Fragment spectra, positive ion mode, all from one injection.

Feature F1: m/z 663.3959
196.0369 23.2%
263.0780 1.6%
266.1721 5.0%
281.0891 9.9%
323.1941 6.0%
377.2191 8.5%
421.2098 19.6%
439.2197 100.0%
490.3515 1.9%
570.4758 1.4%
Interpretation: Ranked ion formulas (unconfirmed): C37H56N2NaO7+, score 0.22. Retention time: 497 s.

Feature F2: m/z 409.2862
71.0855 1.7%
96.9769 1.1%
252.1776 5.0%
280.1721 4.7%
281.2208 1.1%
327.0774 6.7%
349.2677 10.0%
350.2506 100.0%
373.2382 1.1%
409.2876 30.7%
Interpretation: Precursor loses C2H4O2 to 349.2677. Ranked ion formulas (unconfirmed): C23H41N2O2S+, score 0.37. Retention time: 477 s.

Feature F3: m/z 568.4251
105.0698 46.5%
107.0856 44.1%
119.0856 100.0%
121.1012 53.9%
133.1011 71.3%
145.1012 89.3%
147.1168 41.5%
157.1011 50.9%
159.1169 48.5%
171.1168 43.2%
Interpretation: By mass alone: 171.1168 C13H15+, 159.1169 C12H15+, 157.1011 C12H13+, 147.1168 C11H15+, 145.1012 C11H13+, 133.1011 C10H13+, 121.1012 C9H13+, 119.0856 C9H11+, 107.0856 C8H11+, 105.0698 C8H9+. Ranked ion formulas (unconfirmed): C36H59NO2P+, score 0.14. Retention time: 585 s.

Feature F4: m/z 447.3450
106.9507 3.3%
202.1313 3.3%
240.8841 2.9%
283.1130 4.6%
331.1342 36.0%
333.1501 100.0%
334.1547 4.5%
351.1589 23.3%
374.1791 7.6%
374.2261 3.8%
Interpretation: Ion formula probably C28H47O4+. Much of the strong signal is not assigned to this ion. Retention time: 500 s.

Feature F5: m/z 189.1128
66.0340 5.8% (C4H4N+ (C6H9N3 lost))
106.9045 56.0%
107.0604 45.6% (C6H7N2+ (C4H6N2 lost))
120.0555 9.3% (C6H6N3+ (C4H7N lost))
134.0708 9.8% (C7H8N3+ (C3H5N lost))
147.0668 46.4% (C7H7N4+ (C3H6 lost))
147.0776 6.8%
147.9309 51.2%
148.0867 89.7% (C8H10N3+ (C2H3N lost))
189.1133 100.0% (C10H13N4+ precursor)
Interpretation: The ion is C10H13N4+. A better scan would help confirm this. Retention time: 570 s.

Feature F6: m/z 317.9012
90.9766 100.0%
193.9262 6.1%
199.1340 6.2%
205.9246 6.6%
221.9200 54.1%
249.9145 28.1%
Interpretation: Likely inorganic or metal-containing ion. Retention time: 715 s.

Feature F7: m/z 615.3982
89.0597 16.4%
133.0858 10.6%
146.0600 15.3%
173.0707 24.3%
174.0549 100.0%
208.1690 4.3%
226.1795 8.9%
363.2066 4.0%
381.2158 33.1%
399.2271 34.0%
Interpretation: Ranked ion formulas (unconfirmed): C35H55N2O7+, score 0.61. Under C35H55N2O7+: fragments: 399.2271 C23H31N2O4+, 381.2158 C23H29N2O3+, 226.1795 C13H24NO2+, 208.1690 C13H22NO+, 174.0549 C10H8NO2+, 173.0707 C10H9N2O+, 146.0600 C9H8NO+. Retention time: 492 s.

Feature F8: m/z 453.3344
95.0855 43.8% (C7H11+)
109.1012 32.4% (C8H13+)
155.0104 100.0%
187.1481 45.5% (C14H19+)
189.1636 36.4% (C14H21+)
201.1637 70.1% (C15H21+)
205.1585 74.0% (C14H21O+)
219.1741 36.5% (C15H23O+)
297.1358 38.0%
299.2578 97.8% (C18H35O3+ (C12H10 lost))
Interpretation: The ion is C30H45O3+. Retention time: 438 s.
Possible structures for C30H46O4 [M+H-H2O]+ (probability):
enoxolone, CC1(C(=O)O)CCC2(C)CCC3(C)C(=CC(=O)C4C5(C)CCC(O)C(C)(C)C5CCC43C)C2C1 (0.11)
none of these (0.89)

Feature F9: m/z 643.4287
117.1189 4.9%
146.0600 18.5% (C9H8NO+)
173.0707 10.8% (C10H9N2O+)
174.0551 100.0% (C10H8NO2+)
208.1683 4.8%
337.1924 6.4%
371.1620 5.1%
381.2164 39.8% (C23H29N2O3+)
399.2304 31.4%
635.0028 4.7%
Interpretation: Ion formula probably C37H59N2O7+. Retention time: 520 s.

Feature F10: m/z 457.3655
95.0855 48.5% (C7H11+)
109.1014 27.2% (C8H13+)
149.1326 30.8% (C11H17+)
163.1483 85.1% (C12H19+)
177.1639 15.7% (C13H21+)
189.1640 42.3% (C14H21+)
191.1787 55.0% (C14H23+)
203.1794 68.0% (C15H23+)
231.2111 32.6% (C17H27+)
411.3600 100.0%
Interpretation: Likely formula C30H48O3 ([M+H]+, ion C30H49O3+). Class: Prenol lipids. Retention time: 513 s.
Possible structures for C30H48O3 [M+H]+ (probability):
Oleanolic acid, CC1(C)CCC2(C(=O)O)CCC3(C)C(=CCC4C5(C)CCC(O)C(C)(C)C5CCC43C)C2C1 (0.30)
Ursolic acid, CC1CCC2(C(=O)O)CCC3(C)C(=CCC4C5(C)CCC(O)C(C)(C)C5CCC43C)C2C1C (0.15)
CC(C)=C1CCC2(C(=O)O)CCC3(C)C(CCC4C5(C)CCC(O)C(C)(C)C5CCC43C)C12 (0.08)
28-oxoallobetulin, CC1(C)CCC23CCC4(C)C(CCC5C6(C)CCC(O)C(C)(C)C6CCC54C)C2C1OC3=O (0.04)
Maprounic acid, CC1(C)CCC2(C(=O)O)CC=C3C(C)(CCC4C3(C)CCC3C(C)(C)C(O)CCC43C)C2C1 (0.03)
none of these (0.40)

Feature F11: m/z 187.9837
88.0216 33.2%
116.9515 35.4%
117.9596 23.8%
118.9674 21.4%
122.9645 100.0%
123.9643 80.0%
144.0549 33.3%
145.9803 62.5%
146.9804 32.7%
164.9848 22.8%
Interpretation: Likely inorganic or metal-containing ion. Retention time: 479 s.

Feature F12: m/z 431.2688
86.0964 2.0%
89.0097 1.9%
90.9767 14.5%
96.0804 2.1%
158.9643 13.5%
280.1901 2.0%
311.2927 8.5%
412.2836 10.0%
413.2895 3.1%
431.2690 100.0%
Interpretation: By mass alone: 96.0804 C6H10N+, 86.0964 C5H12N+. Retention time: 477 s.

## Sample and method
Species: Hylobates lar
Mass spectrometer: Q Exactive
This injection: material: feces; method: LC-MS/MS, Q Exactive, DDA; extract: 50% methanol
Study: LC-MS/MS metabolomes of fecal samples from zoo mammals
Keywords: Feces
